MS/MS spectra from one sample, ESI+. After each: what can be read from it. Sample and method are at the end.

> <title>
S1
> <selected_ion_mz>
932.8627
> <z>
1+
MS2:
92.9146:24
93.9647:23
100.1129:24
102.1277:100
123.1167:32 (C9H15+)
132.0339:28
166.9847:36
217.8199:26
257.1153:24 (C16H17O3+)
271.0118:31
311.2356:32 (C22H31O+)
391.2589:28
713.7485:29 (C50H97O+)
795.2670:27
END
Tentative composition C59H114NO6+. Observed at 4238 s.

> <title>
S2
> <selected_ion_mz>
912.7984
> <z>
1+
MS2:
269.2655:4
287.2662:8
565.6240:6 (C39H81O+)
589.6597:2
591.6293:100
592.2385:5
599.6377:4
611.5894:5
613.6130:12 (C39H81O4+)
625.6428:17
627.6250:7 (C40H83O4+)
628.6797:4 (C44H86N+)
629.6685:6
639.6254:7 (C41H83O4+)
878.0068:4
893.9644:5
895.2875:8
895.9143:62
END
Tentative composition C58H106NO6+. Observed at 4259 s.

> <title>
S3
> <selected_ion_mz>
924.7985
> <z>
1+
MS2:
313.2913:4
575.6323:14
577.6194:18
601.6602:6 (C43H85+)
603.6659:33
625.6368:27
627.6663:11
629.6650:2
651.6343:28 (C42H83O4+)
889.9222:5
907.9102:100
908.7406:2
END
Tentative composition C59H106NO6+. Observed at 4231 s.

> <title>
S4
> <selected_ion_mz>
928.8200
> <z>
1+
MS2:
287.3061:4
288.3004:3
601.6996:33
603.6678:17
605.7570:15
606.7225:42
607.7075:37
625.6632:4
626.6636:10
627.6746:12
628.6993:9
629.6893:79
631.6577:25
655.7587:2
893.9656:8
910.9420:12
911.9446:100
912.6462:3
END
Tentative composition C59H108NO6+. What was isolated is the M+2 isotope of that ion. Observed at 4285 s.

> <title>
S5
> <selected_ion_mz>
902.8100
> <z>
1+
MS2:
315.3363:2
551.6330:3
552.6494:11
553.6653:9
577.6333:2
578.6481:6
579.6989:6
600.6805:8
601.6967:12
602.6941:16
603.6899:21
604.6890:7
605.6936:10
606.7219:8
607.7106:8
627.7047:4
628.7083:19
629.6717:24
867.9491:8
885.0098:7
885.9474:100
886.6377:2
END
Tentative composition C57H108NO6+. This scan alone may not settle the call. Observed at 4268 s.

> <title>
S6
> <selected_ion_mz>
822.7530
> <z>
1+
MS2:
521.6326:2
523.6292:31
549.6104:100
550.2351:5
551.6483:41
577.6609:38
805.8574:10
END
Tentative composition C51H100NO6+. Observed at 4237 s.

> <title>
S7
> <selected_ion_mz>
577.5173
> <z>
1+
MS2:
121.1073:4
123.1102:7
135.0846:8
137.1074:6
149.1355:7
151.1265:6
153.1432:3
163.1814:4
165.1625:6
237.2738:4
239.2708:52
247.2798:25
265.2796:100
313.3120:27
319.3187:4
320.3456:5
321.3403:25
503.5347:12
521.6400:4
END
The ion is C37H69O4+. This scan alone may not settle the call. Observed at 4288 s.

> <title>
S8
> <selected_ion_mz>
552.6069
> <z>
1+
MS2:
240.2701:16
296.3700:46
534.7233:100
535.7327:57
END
Tentative composition C37H78NO+. Observed at 4292 s.

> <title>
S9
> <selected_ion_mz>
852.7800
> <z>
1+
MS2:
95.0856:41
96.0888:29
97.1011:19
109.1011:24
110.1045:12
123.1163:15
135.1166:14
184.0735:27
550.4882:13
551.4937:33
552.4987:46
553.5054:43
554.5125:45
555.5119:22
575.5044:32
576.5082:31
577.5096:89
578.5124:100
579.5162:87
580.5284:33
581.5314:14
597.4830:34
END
Small ions: 135.1166 C10H15+, 109.1011 C8H13+, 97.1011 C7H13+, 95.0856 C7H11+. Observed at 4237 s.

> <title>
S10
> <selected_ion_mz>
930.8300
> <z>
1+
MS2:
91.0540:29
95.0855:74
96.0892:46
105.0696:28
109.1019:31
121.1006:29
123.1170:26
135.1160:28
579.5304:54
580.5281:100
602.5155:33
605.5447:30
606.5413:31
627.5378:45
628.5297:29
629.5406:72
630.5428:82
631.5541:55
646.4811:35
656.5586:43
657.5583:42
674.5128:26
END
Small ions: 123.1170 C9H15+, 109.1019 C8H13+, 95.0855 C7H11+, 91.0540 C7H7+. Possible markers: 91.0540 (benzyl or tropylium). Observed at 4265 s.

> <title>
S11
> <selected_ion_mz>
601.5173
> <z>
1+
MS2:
93.0701:11 (C7H9+)
95.0857:45 (C7H11+)
97.1014:15 (C7H13+)
107.0858:11 (C8H11+)
109.1014:31 (C8H13+)
111.1170:7 (C8H15+)
121.1014:25 (C9H13+)
123.1170:19 (C9H15+)
133.1013:7 (C10H13+)
135.1170:22 (C10H15+)
137.1326:10 (C10H17+)
147.1170:6 (C11H15+)
149.1326:13 (C11H17+)
161.1326:6 (C12H17+)
163.1482:9 (C12H19+)
175.1481:6 (C13H19+)
245.2266:6 (C18H29+)
247.2421:7 (C18H31+)
263.2370:17 (C18H31O+)
265.2529:14 (C18H33O+)
545.4936:5 (C36H65O3+)
601.5193:100 (precursor)
END
Likely formula C39H70O5 ([M+H-H2O]+, ion C39H69O4+). Observed at 4253 s.

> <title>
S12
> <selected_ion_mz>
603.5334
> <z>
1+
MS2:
135.1085:10
149.1053:8
151.1499:5
163.1639:6
165.1815:5
177.1608:4
191.1807:4
247.2767:22
263.2673:9
264.3062:6
265.2894:100 (C19H37+)
266.2767:9
319.2896:15
320.3117:12
321.3170:24 (C22H41O+)
339.3411:26
511.5747:4
528.6229:8
529.6149:19
546.6336:12
547.6270:10
585.6685:4
END
Tentative composition C39H71O4+. Observed at 4238 s.

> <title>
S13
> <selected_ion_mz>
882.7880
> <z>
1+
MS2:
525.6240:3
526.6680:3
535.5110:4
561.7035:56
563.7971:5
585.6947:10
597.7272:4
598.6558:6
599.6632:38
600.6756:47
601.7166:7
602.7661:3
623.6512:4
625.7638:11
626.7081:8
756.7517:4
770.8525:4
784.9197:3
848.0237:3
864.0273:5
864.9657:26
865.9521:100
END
Tentative composition C57H104NO5+. This scan alone may not settle the call. Observed at 4271 s.

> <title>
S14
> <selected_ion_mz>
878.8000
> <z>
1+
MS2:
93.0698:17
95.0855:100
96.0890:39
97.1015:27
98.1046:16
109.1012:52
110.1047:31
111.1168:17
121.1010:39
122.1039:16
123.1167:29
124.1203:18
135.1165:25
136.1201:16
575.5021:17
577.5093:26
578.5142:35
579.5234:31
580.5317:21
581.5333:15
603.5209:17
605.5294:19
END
Small ions: 123.1167 C9H15+, 121.1010 C9H13+, 111.1168 C8H15+, 109.1012 C8H13+, 97.1015 C7H13+, 95.0855 C7H11+, 93.0698 C7H9+. Observed at 4240 s.

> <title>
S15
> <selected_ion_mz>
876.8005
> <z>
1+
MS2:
575.6745:66
577.6609:69 (C41H85+)
578.3068:3
579.6738:60
603.6804:100 (C43H87+)
605.6771:7
841.9572:2
859.9287:16
END
Tentative composition C55H106NO6+. Observed at 4293 s.

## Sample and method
Source: Mus musculus; MERS coronavirus
Mass spectrometer: LTQ Orbitrap Velos
Study design: Lipidomics of lungs from hDPP4 transgenic mice infected with mouse-adapted icMERS-CoV at two doses, compared with mock-infected controls, sampled on days 2, 4 and 7. The study is part of a multi-omics compendium of host responses to viral infection.
Sample metadata: time: day 2; strain: C57BL/6J-hDPP4; treatment: icMERS-CoV MA1 infection, 5x10^4 pfu; dose: 5x10^4 pfu; material: lung; method: lipidomics LC-MS/MS positive mode, LTQ Orbitrap Velos, HSS T3
Title: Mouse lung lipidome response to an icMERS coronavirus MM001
